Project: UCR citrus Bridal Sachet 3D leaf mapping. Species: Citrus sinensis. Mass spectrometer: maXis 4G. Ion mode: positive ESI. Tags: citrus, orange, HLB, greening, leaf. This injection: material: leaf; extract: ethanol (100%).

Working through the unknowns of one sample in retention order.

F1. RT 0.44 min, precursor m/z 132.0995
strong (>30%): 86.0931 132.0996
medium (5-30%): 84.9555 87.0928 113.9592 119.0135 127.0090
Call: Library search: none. No confident formula. Losses from the precursor: CH2O2 to 86.0931.

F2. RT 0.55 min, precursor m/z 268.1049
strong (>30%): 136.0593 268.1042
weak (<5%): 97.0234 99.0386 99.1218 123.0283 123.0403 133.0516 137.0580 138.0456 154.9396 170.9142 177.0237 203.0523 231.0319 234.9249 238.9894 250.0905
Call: Likely Adenosine, Nc1ncnc2c1ncn2C1OC(CO)C(O)C1O (C10H13N5O4, [M+H]+).
Fragment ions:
- 136.0593 C4H10NO4+
- 268.1042 C10H14N5O4+ precursor
Structure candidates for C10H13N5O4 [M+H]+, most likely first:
- 75% Adenosine, Nc1ncnc2c1ncn2C1OC(CO)C(O)C1O
- 25% none of these

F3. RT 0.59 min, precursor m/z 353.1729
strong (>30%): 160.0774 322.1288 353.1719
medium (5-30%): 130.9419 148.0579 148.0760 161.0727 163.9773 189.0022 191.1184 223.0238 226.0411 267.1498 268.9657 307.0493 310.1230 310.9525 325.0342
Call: The ion is C17H25N2O6+. This scan alone may not settle the call.

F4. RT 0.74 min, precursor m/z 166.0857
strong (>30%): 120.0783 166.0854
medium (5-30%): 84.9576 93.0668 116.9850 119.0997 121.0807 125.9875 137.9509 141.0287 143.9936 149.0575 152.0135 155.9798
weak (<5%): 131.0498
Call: The ion is C9H12NO2+. This scan alone may not settle the call.

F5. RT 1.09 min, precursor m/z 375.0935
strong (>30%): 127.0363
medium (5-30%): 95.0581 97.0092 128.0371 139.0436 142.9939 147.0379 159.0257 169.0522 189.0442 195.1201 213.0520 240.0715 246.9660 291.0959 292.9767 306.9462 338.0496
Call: Ion formula probably C15H19O11+. This scan alone may not settle the call. Some main peaks are unassigned, so the spectrum may be mixed.

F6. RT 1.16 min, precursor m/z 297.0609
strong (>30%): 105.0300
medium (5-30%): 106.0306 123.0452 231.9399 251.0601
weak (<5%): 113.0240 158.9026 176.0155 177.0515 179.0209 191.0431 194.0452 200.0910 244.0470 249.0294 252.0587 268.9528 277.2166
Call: Ion formula probably C13H13O8+. This scan alone may not settle the call. Some main peaks are unassigned, so the spectrum may be mixed.

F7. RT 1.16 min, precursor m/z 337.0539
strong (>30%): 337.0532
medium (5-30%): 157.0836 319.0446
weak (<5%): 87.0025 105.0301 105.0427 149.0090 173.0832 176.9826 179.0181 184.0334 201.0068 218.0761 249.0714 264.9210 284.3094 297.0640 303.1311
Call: The ion is C13H14NaO9+. This ion alone may not settle the call.

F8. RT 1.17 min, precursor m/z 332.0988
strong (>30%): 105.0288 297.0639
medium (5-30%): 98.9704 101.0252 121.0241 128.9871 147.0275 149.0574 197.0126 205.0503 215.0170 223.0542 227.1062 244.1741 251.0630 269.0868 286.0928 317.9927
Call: The ion is C13H18NO9+. This scan alone may not settle the call. Some main peaks are unassigned, so the spectrum may be mixed.

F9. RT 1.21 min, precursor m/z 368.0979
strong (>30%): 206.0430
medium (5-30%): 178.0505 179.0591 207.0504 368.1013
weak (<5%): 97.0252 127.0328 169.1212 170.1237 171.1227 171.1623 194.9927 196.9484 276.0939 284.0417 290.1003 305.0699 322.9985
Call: Likely formula C16H17NO9 ([M+H]+, ion C16H18NO9+). This scan alone may not settle the call.
Fragment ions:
- 178.0505 C9H8NO3+
- 206.0430 C10H8NO4+
- 207.0504 C7H11O7+
Structure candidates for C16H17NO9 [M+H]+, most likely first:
- 13% Xanthurenate-8-O-glucoside, O=C(O)c1cc(O)c2cccc(OC3OC(CO)C(O)C(O)C3O)c2n1
- 87% none of these

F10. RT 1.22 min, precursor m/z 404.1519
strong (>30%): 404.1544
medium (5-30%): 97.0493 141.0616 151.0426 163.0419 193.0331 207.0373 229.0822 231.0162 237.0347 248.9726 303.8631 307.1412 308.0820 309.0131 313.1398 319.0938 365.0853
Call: Tentatively Zeatin-o-glucoside, CC(=CCNc1ncnc2nc[nH]c12)COC1OC(CO)C(O)C(O)C1O or a related isomer (C16H23N5O6, [M+Na]+). This ion alone may not settle the call.
Fragment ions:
- 307.1412 C14H19N4O4+ loss of C2H4NNaO2
- 308.0820 C11H15N3NaO6+ loss of C5H8N2
- 313.1398 C14H21N2O6+ loss of C2H2N3Na
- 319.0938 C15H15N2O6+ loss of CH8N3Na
- 404.1544 C16H23N5NaO6+ precursor

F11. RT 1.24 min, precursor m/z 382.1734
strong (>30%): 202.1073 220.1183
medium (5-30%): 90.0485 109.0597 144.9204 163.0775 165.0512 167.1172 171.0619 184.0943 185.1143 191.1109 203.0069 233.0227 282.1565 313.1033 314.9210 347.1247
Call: Tentatively Zeatin-o-glucoside, CC(=CCNc1ncnc2nc[nH]c12)COC1OC(CO)C(O)C(O)C1O or a related isomer (C16H23N5O6, [M+H]+).
Fragment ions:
- 109.0597 C2H9N2O3+
- 165.0512 C4H9N2O5+
- 167.1172 C9H15N2O+
- 171.0619 C3H11N2O6+
- 220.1183 C10H14N5O+
- 282.1565 C12H20N5O3+
Structure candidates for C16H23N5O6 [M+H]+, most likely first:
- 58% Zeatin-o-glucoside, CC(=CCNc1ncnc2nc[nH]c12)COC1OC(CO)C(O)C(O)C1O
- 42% none of these

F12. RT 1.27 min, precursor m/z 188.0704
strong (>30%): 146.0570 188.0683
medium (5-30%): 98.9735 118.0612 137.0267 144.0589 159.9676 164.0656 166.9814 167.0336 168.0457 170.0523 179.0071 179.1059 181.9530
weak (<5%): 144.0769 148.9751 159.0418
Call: Ion formula probably C11H10NO2+.

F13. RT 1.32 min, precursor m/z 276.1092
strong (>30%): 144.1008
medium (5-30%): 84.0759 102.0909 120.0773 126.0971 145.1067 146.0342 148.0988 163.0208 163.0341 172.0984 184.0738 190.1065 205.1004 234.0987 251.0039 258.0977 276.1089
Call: Ion formula probably C11H18NO7+. This scan alone may not settle the call.
Fragment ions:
- 102.0909 C5H12NO+
- 144.1008 C7H14NO2+
- 190.1065 C8H16NO4+ loss of C3H2O3
- 258.0977 C11H16NO6+ loss of H2O
- 276.1089 C11H18NO7+ precursor

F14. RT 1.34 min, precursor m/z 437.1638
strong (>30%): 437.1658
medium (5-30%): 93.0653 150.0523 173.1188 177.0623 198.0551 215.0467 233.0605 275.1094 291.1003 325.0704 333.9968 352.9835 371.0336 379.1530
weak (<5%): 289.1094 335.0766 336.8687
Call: The ion is C16H30NaO12+. This ion alone may not settle the call.

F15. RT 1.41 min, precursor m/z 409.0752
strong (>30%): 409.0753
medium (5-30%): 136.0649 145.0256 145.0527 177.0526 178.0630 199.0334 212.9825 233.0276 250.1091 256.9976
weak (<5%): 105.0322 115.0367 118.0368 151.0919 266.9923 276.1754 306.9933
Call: The ion is C16H18NaO11+. This scan alone may not settle the call.

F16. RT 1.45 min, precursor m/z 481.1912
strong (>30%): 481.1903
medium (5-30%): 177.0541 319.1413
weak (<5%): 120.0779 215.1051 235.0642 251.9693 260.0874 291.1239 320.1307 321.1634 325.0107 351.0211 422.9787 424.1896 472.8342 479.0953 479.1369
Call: Ion formula probably C18H34NaO13+. This ion alone may not settle the call.

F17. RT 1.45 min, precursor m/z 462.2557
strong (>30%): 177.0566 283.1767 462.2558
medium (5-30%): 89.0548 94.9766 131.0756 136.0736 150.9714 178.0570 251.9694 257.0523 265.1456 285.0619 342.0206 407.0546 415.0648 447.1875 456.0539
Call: The ion is C18H40NO12+. This scan alone may not settle the call.

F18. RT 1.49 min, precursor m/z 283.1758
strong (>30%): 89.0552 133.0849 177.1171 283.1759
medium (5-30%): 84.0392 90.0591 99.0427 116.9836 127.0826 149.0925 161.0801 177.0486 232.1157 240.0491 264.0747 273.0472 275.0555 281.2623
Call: Tentatively Hexaethylene glycol, OCCOCCOCCOCCOCCOCCO (C12H26O7, [M+H]+). Some main peaks are unassigned, so the spectrum may be mixed.

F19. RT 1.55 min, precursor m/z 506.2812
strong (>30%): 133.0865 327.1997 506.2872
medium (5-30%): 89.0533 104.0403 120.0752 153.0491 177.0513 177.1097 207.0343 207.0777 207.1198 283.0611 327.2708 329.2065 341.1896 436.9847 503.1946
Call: Likely formula C20H40O13 ([M+NH4]+, ion C20H44NO13+). Likely class: Organooxygen compounds. This scan alone may not settle the call.
Fragment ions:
- 133.0865 C6H13O3+
- 177.1097 C8H17O4+
- 207.0777 C15H11O+
- 327.1997 C14H31O8+
Structure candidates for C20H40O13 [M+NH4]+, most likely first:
- 16% OCCOCCOCCOCCOCCOCCOCCOC1OC(CO)C(O)C(O)C1O (in silico)
- 84% none of these

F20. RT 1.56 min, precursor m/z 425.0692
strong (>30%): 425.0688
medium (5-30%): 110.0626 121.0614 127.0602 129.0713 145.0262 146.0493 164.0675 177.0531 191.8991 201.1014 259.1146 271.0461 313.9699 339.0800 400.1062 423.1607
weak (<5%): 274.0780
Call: The ion is C16H18NaO12+. This ion alone may not settle the call.

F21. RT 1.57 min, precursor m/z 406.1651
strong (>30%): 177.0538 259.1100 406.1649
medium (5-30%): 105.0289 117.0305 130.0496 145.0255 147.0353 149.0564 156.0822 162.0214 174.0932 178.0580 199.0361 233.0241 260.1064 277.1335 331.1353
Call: The ion is C24H24NO5+. This scan alone may not settle the call.
Fragment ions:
- 130.0496 C5H8NO3+
- 177.0538 C10H9O3+
- 259.1100 C19H15O+
- 260.1064 C18H14NO+
- 406.1649 C24H24NO5+ precursor

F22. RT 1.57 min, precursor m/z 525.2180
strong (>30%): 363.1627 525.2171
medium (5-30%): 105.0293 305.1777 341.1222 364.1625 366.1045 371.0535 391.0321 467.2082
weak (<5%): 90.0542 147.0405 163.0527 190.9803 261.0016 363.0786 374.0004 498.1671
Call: Ion formula probably C20H38NaO14+. This ion alone may not settle the call.
Fragment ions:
- 105.0293 C5H6NaO+
- 363.0786 C10H19O14+
- 525.2171 C20H38NaO14+ precursor

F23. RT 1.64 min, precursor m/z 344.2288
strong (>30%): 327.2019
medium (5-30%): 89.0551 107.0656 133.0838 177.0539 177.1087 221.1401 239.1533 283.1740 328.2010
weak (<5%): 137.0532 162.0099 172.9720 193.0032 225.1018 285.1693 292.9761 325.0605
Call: Likely heptaethylene glycol, OCCOCCOCCOCCOCCOCCOCCO (C14H30O8, [M+NH4]+). Likely class: Organooxygen compounds. This scan alone may not settle the call.
Fragment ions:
- 283.1740 C12H27O7+ loss of C2H7NO
- 327.2019 C14H31O8+ loss of NH3
Structure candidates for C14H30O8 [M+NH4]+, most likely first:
- 89% heptaethylene glycol, OCCOCCOCCOCCOCCOCCOCCO
- 11% none of these

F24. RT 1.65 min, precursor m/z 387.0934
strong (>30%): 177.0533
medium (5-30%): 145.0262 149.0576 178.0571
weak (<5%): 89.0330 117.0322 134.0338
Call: Tentatively O-Feruloylgalactaric acid, COc1cc(C=CC(=O)OC(C(=O)O)C(O)C(O)C(O)C(=O)O)ccc1O (C16H18O11, [M+H]+).
Fragment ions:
- 149.0576 C9H9O2+
- 177.0533 C10H9O3+
Structure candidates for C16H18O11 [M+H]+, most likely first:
- 50% O-Feruloylgalactaric acid, COc1cc(C=CC(=O)OC(C(=O)O)C(O)C(O)C(O)C(=O)O)ccc1O
- 50% none of these

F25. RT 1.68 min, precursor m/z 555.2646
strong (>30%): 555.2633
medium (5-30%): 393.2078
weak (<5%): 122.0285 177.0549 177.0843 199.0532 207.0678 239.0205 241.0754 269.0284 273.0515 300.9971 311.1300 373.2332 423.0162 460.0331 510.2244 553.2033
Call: The ion is C22H44NaO14+. This ion alone may not settle the call.
